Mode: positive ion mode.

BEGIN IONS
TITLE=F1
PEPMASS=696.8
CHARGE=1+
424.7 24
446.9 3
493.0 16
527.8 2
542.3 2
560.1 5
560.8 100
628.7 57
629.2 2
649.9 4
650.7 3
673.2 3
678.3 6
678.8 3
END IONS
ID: Reads as inorganic or metal-containing ion. Elutes at 1.5 min.

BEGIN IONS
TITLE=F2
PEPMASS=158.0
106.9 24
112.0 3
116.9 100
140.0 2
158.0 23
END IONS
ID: Reads as inorganic or metal-containing ion. Elutes at 1.5 min.

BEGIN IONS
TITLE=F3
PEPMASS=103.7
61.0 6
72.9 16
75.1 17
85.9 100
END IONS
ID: Reads as inorganic or metal-containing ion. Elutes at 7.3 min.

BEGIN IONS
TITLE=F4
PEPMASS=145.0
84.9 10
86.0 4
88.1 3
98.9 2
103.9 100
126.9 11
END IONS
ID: Reads as inorganic or metal-containing ion. Elutes at 25.8 min.

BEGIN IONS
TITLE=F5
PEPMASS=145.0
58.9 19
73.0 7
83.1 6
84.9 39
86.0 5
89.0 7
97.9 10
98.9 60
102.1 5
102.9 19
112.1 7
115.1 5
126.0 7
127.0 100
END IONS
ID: Reads as inorganic or metal-containing ion. Elutes at 24.6 min.

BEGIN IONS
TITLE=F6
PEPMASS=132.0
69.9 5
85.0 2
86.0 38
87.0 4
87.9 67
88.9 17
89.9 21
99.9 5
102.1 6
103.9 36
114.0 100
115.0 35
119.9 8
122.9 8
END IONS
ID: Reads as inorganic or metal-containing ion. Elutes at 1.5 min.

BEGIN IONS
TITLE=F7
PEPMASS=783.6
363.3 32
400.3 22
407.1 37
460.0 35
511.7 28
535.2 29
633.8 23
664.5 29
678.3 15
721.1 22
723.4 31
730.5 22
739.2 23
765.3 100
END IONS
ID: Best ion formula, uncertain: C44H81NO8P+. The selected precursor is its M+1 isotope peak. Elutes at 24.5 min.

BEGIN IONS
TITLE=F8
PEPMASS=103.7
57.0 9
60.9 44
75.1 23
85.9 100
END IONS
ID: Reads as inorganic or metal-containing ion. Elutes at 7.9 min.

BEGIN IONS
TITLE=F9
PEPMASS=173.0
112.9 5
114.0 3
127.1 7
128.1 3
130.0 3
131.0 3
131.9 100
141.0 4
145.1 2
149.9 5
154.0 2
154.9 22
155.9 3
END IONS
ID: Reads as inorganic or metal-containing ion. Elutes at 2.1 min.

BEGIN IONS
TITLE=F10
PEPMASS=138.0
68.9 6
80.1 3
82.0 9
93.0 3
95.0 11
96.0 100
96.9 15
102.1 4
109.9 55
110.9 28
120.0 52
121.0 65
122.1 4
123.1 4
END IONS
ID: Reads as inorganic or metal-containing ion. Elutes at 3.8 min.

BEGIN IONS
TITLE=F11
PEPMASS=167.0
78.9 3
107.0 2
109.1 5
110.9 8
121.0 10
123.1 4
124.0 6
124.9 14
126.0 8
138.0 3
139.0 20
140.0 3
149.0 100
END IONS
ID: Reads as inorganic or metal-containing ion. Elutes at 32.9 min.

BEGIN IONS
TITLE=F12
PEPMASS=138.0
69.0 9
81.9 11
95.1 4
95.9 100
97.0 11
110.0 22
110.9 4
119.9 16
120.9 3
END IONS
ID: Reads as inorganic or metal-containing ion. Elutes at 1.8 min.

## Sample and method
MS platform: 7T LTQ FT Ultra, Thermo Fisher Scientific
Run details: method: reverse phase LC, positive ESI, FT-ICR; run type: pooled QC
Title: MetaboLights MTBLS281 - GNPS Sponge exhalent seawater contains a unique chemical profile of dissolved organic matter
Keywords: Coral reef sea water
Repository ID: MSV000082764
